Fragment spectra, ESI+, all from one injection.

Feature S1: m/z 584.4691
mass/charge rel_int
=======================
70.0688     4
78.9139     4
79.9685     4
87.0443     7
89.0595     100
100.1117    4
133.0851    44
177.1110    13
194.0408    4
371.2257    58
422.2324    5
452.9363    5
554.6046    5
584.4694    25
[M+NH4]+ of C30H62O9; a weak lead is CCCCCCCCCCCCCCOCCOCCOCCOCCOCCOCCOCCOCCO or something close to it. Likely class: Organooxygen compounds. Confidence 0.59. It comes off at 351 s.
Ranked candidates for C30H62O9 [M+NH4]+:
- CCCCCCCCCCCCCCOCCOCCOCCOCCOCCOCCOCCOCCO: 59%
- something else: 41%

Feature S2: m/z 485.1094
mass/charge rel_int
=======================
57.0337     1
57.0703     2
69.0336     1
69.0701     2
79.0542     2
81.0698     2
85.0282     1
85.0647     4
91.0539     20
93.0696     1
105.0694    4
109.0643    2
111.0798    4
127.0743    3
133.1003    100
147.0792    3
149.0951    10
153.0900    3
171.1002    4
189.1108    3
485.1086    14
Candidate ion formulas, none certain: C24H21O11+ (score 0.30, explains 100%). It comes off at 333 s.

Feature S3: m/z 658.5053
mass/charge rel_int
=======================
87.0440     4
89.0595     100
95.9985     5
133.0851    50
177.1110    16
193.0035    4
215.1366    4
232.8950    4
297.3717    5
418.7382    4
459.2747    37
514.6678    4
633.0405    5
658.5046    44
C33H72NO11+; most likely C33H68O11 as [M+NH4]+. No structure assigned. Confidence 0.77. It comes off at 333 s.
Ranked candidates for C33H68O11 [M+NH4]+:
- C13-Alcohol-10-ethoxylate, CCCCCCCCCCCCCOCCOCCOCCOCCOCCOCCOCCOCCOCCOCCO: 23%
- CCCCCCCCCCCC(C)OCCOCCOCCOCCOCCOCCOCCOCCOCCOCCO: 20%
- CC(C)CCCCCCCCCCOCCOCCOCCOCCOCCOCCOCCOCCOCCOCCO: 5%
- something else: 52%

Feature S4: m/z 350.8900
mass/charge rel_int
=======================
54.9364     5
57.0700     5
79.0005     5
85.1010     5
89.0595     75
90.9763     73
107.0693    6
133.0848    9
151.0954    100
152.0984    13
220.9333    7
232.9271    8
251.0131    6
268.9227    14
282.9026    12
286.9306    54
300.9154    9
Small ions: 107.0693 C4H11O3+, 89.0595 C4H9O2+, 85.1010 C6H13+, 57.0700 C4H9+. Possible markers: 89.0595 (polyethylene glycol unit). It comes off at 337 s.

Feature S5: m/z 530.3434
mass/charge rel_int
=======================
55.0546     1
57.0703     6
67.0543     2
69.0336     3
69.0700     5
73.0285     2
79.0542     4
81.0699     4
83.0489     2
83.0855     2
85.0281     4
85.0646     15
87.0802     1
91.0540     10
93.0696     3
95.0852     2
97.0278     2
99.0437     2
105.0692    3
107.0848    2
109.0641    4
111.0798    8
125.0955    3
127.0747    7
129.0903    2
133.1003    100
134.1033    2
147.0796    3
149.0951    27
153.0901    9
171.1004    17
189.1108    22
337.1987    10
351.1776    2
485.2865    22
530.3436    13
C31H48NO6+; most likely C31H44O6 as [M+NH4]+. No structure assigned. Likely class: Benzene and substituted derivatives. Confidence 0.90. It comes off at 329 s.

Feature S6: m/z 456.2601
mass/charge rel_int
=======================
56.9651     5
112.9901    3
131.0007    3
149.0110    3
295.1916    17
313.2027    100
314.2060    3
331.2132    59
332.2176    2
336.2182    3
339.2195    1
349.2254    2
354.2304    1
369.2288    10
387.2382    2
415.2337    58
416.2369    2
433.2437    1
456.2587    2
Candidate ion formulas, none certain: C23H38NO8+ (score 0.47, explains 87%). It comes off at 353 s.

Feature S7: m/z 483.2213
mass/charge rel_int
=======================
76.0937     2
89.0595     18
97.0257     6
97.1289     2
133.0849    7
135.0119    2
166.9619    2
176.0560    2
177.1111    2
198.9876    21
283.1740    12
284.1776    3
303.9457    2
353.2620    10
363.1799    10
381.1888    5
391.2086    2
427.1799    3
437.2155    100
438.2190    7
Mass differences fit CH2O2 to 437.2155. Small ions: 89.0595 C4H9O2+. Possible markers: 89.0595 (polyethylene glycol unit). It comes off at 353 s.

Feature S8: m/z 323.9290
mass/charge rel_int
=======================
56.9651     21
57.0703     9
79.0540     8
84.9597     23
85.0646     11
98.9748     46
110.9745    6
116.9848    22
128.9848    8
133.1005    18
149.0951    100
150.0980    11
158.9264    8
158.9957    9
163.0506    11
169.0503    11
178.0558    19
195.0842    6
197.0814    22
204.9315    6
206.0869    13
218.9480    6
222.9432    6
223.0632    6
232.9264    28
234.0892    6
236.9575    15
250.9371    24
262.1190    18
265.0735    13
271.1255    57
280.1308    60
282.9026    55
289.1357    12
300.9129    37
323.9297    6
Reads as inorganic or metal-containing ion. A better scan would help confirm this. Confidence 0.75. It comes off at 329 s.

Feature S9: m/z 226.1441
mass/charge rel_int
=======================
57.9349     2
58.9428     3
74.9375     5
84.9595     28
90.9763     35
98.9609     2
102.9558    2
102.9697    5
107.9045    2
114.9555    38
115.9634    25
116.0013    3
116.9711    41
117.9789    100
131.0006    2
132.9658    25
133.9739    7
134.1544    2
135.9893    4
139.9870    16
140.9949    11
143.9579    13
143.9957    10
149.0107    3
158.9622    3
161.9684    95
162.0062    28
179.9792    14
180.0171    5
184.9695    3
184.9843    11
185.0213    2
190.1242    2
Reads as inorganic or metal-containing ion. Confidence 0.80. It comes off at 354 s.

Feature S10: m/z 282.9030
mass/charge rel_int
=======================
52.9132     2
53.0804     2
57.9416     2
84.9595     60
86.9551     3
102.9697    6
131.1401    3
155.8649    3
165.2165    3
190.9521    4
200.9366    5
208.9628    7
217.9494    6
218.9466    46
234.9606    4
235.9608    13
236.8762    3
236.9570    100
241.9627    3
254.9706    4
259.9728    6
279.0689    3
Reads as inorganic or metal-containing ion. Confidence 0.80. It comes off at 344 s.

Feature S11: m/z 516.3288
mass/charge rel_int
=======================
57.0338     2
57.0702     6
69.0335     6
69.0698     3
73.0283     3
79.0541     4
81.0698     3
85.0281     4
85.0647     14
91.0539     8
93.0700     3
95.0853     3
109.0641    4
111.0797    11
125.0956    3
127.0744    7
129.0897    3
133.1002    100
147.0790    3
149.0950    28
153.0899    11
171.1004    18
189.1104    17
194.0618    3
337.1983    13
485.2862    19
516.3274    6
Candidate ion formulas, none certain: C30H46NO6+ (score 0.14, explains 100%); C23H51NO9P+ (score 0.11, explains 100%). Mass differences fit CH5N to 485.2862. Small ions: 57.0702 C4H9+. It comes off at 330 s.

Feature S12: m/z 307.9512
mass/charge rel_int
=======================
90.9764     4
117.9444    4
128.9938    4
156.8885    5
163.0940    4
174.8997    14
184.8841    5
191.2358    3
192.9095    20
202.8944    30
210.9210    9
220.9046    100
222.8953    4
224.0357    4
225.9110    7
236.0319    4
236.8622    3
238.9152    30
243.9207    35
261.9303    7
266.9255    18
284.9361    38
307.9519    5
Reads as inorganic or metal-containing ion. Confidence 0.80. It comes off at 336 s.

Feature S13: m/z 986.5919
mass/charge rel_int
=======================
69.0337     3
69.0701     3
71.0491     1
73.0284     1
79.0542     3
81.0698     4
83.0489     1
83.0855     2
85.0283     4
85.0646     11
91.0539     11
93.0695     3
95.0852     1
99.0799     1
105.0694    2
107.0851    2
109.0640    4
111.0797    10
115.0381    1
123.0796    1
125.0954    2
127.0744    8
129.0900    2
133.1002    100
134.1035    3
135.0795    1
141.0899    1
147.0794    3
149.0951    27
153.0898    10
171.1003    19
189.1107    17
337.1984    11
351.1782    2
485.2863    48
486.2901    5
Likely CCCc1ccc(C2OC(C(O)CO)C3OC(c4ccc(CCC)cc4)OC(CCC)C3O2)cc1 (C29H40O6, [2M+NH4]+). Another ion of the same compound would help confirm this. Confidence 0.74. It comes off at 329 s.

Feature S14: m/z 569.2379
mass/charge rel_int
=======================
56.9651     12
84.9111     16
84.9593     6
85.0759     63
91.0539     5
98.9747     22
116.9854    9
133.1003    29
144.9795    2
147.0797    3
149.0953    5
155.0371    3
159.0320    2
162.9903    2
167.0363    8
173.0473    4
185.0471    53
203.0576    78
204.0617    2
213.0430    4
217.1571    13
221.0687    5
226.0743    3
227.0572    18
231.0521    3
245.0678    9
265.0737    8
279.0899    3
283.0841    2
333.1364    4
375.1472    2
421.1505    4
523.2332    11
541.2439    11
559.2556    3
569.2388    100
Mass differences fit CO to 541.2439, CH2O2 to 523.2332. Small ions: 85.0759 C4H9N2+. It comes off at 329 s.

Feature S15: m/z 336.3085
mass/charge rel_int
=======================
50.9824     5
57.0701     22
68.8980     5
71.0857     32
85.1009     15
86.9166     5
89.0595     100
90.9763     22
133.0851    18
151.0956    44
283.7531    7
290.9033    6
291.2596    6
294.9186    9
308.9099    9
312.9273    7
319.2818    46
Likely Triethylene Glycol Monododecyl Ether, CCCCCCCCCCCCOCCOCCOCCO or a close isomer (C18H38O4, [M+NH4]+). Confidence 0.76. It comes off at 320 s.
Ranked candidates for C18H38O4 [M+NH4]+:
- Triethylene Glycol Monododecyl Ether, CCCCCCCCCCCCOCCOCCOCCO: 76%
- 2-[2-[2-(10-methylundecoxy)ethoxy]ethoxy]ethanol, CC(C)CCCCCCCCCOCCOCCOCCO: 3%
- something else: 21%

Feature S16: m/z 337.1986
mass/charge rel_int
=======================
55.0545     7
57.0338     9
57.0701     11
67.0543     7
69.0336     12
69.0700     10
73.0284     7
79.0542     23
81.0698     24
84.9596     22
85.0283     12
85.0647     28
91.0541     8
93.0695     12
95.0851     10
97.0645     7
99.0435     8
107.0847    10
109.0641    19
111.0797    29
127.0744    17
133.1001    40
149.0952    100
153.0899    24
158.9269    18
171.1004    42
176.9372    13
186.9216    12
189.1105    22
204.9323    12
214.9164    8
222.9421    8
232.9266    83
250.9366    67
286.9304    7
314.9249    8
Tentative composition C19H29O5+. This spectrum alone may not be enough to confirm it. Confidence 0.60. It comes off at 329 s.

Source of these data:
Organism: Homo sapiens
Material: cancer cell extract
Treatment: sunitinib
Method: positive mode LC-MS, Q Exactive
Project: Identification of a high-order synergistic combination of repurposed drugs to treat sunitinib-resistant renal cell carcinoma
Keywords: cancer cells
